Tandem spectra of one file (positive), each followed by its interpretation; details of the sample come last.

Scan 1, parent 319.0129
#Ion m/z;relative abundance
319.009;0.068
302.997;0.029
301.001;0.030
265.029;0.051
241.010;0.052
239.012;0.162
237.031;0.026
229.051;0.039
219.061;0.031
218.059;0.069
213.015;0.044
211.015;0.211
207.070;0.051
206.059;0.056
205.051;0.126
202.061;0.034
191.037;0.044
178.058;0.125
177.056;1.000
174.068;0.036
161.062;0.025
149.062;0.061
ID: Tentatively Dichlorodiaportin, COc1cc(O)c2c(=O)oc(CC(O)C(Cl)Cl)cc2c1 or a related isomer (C13H12Cl2O5, [M+H]+). Class: Isocoumarins and derivatives. Confidence 0.50. Retention time: 5.0 min.
Fragment ions: 265.029 C13H10ClO4+ (loss of H3ClO); 239.012 C11H8ClO4+ (loss of C2H5ClO); 211.015 C10H8ClO3+; 205.051 C11H9O4+; 177.056 C10H9O3+
Structure candidates for C13H12Cl2O5 [M+H]+, most likely first: 0.29 Dichlorodiaportin, COc1cc(O)c2c(=O)oc(CC(O)C(Cl)Cl)cc2c1; 0.71 none of these

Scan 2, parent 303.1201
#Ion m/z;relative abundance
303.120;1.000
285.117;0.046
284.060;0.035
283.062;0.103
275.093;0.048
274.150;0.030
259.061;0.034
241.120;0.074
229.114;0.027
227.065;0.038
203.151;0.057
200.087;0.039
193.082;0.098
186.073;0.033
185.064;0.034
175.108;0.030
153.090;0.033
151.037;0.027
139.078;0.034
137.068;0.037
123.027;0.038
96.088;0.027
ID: Tentative composition C15H20NaO5+. Retention time: 4.0 min.

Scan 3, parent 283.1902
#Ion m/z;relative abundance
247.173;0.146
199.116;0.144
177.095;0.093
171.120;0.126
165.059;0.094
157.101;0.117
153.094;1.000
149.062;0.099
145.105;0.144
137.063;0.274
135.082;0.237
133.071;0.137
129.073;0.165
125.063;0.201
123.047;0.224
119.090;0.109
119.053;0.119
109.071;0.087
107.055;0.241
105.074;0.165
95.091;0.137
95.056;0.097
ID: Tentative composition C16H27O4+. Some main peaks are unassigned, so the spectrum may be mixed. Retention time: 4.4 min.

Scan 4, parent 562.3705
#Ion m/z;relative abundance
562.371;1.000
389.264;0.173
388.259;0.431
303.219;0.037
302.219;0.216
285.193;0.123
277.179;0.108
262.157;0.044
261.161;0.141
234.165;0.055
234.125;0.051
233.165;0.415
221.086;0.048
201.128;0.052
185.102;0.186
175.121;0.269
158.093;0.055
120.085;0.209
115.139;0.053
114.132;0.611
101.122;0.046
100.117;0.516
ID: Tentative composition C28H48N7O5+. Confidence 0.69. Retention time: 3.5 min.
Fragment ions: 562.371 precursor; 302.219 C13H28N5O3+; 285.193 C13H25N4O3+; 262.157 C14H20N3O2+; 261.161 C15H21N2O2+; 234.125 C12H16N3O2+; 233.165 C14H21N2O+; 201.128 C14H17O+; 158.093 C6H12N3O2+

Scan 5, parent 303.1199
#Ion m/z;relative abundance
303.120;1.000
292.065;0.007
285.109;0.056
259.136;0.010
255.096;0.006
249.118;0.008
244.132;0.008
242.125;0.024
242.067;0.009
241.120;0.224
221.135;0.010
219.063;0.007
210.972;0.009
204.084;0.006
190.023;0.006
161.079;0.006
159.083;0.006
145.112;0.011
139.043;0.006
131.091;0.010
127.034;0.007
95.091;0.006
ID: Tentative composition C15H20NaO5+. This scan alone may not settle the call. Confidence 0.89. Retention time: 3.9 min.
Fragment ions: 303.120 precursor; 285.109 C15H18NaO4+ (loss of H2O); 241.120 C14H18NaO2+ (loss of CH2O3)

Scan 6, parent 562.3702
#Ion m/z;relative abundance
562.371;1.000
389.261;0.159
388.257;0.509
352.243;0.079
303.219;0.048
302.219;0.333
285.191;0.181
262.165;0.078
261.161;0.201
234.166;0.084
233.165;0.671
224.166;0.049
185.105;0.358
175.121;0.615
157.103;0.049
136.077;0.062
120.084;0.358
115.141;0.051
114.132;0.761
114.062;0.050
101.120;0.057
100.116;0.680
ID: Tentative composition C28H48N7O5+. Confidence 0.69. Retention time: 3.5 min.
Fragment ions: 562.371 precursor; 388.257 C17H34N5O5+; 352.243 C22H30N3O+; 302.219 C13H28N5O3+; 285.191 C8H25N6O5+; 261.161 C15H21N2O2+; 233.165 C14H21N2O+; 224.166 C13H22NO2+; 185.105 C7H13N4O2+; 175.121 C6H15N4O2+; 157.103 C12H13+; 136.077 C8H10NO+

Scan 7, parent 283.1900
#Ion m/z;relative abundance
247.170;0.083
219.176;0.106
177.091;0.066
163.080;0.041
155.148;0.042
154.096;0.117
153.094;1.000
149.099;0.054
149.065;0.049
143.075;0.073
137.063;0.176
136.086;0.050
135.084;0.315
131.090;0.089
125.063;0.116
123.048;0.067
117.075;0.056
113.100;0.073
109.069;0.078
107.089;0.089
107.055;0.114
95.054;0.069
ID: The ion is C16H27O4+. Some main peaks are unassigned, so the spectrum may be mixed. Retention time: 4.4 min.

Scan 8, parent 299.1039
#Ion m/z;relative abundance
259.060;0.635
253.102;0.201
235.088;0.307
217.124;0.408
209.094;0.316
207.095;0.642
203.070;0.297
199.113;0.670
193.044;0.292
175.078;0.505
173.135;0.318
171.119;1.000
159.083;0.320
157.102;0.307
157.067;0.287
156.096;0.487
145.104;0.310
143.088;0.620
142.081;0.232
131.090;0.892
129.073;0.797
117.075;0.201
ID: Tentative composition C15H20ClO4+. This ion alone may not settle the call. Some main peaks are unassigned, so the spectrum may be mixed. Retention time: 4.3 min.

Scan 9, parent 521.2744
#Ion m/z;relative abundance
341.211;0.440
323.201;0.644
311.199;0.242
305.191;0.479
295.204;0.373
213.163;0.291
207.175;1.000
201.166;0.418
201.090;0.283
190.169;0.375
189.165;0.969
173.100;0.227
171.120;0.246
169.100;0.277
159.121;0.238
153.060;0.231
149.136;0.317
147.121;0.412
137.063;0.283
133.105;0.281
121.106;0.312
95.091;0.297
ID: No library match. Formula: undetermined. Neutral losses: C6H12O6 to 341.211. Retention time: 4.9 min.

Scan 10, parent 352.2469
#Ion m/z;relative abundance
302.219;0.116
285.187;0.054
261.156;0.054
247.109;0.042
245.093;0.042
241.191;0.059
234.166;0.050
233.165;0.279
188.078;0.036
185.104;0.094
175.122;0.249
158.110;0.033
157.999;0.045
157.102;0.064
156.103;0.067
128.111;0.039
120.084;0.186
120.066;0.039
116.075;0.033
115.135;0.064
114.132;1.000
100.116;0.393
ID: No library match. Formula: undetermined. Low-mass fragments fit 156.103 C8H14NO2+. Retention time: 4.1 min.

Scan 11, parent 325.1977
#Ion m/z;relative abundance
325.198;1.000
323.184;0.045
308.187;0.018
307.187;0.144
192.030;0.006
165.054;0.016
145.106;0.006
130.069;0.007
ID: Tentative composition C16H30NaO5+. This scan alone may not settle the call. Retention time: 4.5 min.

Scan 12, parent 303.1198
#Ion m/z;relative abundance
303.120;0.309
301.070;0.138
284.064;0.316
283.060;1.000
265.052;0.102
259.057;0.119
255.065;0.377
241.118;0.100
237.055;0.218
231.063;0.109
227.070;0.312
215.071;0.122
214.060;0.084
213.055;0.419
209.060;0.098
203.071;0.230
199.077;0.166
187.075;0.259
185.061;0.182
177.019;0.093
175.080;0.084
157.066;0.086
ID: Tentative composition C15H20NaO5+. Confidence 0.56. Retention time: 4.0 min.
Fragment ions: 303.120 precursor; 259.057 C12H12NaO5+ (loss of C3H8); 231.063 C11H12NaO4+ (loss of C4H8O); 215.071 C13H11O3+ (loss of C2H9NaO2); 203.071 C12H11O3+; 199.077 C13H11O2+; 187.075 C10H12NaO2+; 185.061 C12H9O2+; 177.019 C9H5O4+; 157.066 C11H9O+

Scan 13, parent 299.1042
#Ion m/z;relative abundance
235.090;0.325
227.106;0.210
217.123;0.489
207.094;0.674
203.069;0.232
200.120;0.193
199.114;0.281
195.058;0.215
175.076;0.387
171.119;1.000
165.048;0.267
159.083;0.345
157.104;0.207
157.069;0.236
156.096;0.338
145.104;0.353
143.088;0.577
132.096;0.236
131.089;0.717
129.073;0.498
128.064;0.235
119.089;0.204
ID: Tentative composition C15H20ClO4+. This ion alone may not settle the call. Some main peaks are unassigned, so the spectrum may be mixed. Retention time: 4.3 min.

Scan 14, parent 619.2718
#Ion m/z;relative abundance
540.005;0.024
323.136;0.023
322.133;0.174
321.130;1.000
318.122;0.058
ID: Tentative composition C30H44NaO12+. This scan alone may not settle the call. Confidence 0.88. Retention time: 3.1 min.
Fragment ions: 321.130 C24H17O+

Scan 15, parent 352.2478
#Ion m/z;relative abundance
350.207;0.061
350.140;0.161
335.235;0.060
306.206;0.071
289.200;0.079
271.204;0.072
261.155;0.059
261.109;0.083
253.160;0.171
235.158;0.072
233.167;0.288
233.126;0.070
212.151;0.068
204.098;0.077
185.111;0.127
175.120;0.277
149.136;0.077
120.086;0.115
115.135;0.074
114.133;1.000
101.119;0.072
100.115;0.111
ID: Tentative composition C20H34NO4+. Some main peaks are unassigned, so the spectrum may be mixed. Retention time: 4.7 min.

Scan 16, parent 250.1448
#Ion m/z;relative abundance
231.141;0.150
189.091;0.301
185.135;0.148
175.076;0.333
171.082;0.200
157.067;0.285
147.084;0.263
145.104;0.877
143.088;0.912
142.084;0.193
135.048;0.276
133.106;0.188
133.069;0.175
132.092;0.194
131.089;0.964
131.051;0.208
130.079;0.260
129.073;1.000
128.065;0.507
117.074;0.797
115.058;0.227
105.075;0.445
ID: Tentative composition C14H20NO3+. Some main peaks are unassigned, so the spectrum may be mixed. Retention time: 3.5 min.

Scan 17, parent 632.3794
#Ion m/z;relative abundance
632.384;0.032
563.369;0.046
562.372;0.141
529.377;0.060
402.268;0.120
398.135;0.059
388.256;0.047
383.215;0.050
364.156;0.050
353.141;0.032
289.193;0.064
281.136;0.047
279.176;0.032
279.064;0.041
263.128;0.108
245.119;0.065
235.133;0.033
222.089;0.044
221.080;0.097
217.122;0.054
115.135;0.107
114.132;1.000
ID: Ion C36H50N5O5+, likely [M+H]+ of C36H49N5O5; structure open. Some main peaks are unassigned, so the spectrum may be mixed. Retention time: 4.8 min.

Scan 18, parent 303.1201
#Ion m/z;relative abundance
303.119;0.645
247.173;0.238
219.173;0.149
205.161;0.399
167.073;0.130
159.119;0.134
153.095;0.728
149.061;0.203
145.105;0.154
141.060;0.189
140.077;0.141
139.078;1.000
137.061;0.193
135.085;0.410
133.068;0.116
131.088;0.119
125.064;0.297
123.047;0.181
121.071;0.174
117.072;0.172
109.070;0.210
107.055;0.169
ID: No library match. Formula: undetermined. Low-mass fragments fit 159.119 C12H15+, 117.072 C9H9+. Retention time: 4.0 min.

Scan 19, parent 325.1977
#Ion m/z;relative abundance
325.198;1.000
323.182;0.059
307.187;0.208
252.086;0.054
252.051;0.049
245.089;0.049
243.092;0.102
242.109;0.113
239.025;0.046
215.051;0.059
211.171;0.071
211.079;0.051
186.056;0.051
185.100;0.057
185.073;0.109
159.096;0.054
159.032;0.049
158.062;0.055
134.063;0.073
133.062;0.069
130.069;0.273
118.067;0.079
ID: Tentative composition C16H30NaO5+. This scan alone may not settle the call. Retention time: 4.6 min.

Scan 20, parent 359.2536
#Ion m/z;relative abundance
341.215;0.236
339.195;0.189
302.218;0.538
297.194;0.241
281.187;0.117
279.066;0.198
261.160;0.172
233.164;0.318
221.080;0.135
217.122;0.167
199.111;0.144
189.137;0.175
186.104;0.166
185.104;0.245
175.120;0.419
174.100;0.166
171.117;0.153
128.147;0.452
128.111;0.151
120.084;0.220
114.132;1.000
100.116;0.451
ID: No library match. Formula: undetermined. Retention time: 3.6 min.

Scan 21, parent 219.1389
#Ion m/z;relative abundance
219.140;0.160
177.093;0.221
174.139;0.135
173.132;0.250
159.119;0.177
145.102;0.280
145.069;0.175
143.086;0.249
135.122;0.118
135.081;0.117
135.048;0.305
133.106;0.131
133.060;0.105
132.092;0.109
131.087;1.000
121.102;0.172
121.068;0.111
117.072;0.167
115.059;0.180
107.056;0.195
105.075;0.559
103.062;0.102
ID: Ion C14H19O2+, likely [M+H]+ of C14H18O2; structure open. Retention time: 3.9 min.

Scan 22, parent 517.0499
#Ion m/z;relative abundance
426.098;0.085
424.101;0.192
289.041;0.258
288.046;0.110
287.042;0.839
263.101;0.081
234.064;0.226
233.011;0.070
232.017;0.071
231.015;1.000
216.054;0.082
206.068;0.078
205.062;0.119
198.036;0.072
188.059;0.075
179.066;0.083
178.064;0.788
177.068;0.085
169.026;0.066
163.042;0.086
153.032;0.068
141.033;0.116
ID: Ion C20H22ClN2O8S2+, likely [M+H]+ of C20H21ClN2O8S2; structure open. Class: Phenols. Confidence 0.82. Retention time: 3.7 min.
Fragment ions: 426.098 C19H21ClNO8+ (loss of CHNS2); 234.064 C9H16NO2S2+; 205.062 C10H9N2O3+; 178.064 C7H13ClNO2+; 153.032 C5H10ClO3+
Structure candidates for C20H21ClN2O8S2 [M+H]+, most likely first: 0.41 COc1ccc(C2SSC34CC5(O)C(Cl)C=CC(O)C5ON3C(=O)C2NC4=O)c(O)c1OC; 0.07 COc1cc(C2SSC34CC5(O)C(Cl)C=CC(O)C5ON3C(=O)C2NC4=O)cc(O)c1OC; 0.06 COc1cc(OC)c(O)c(C2SSC34CC5(O)C(Cl)C=CC(O)C5ON3C(=O)C2NC4=O)c1; 0.46 none of these

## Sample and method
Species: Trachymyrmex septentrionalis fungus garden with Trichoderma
Instrument: impact
Treatment: Trichoderma sp. JKS1884
Extract: dichloromethane-methanol 2:1
Material: fungus garden
Title: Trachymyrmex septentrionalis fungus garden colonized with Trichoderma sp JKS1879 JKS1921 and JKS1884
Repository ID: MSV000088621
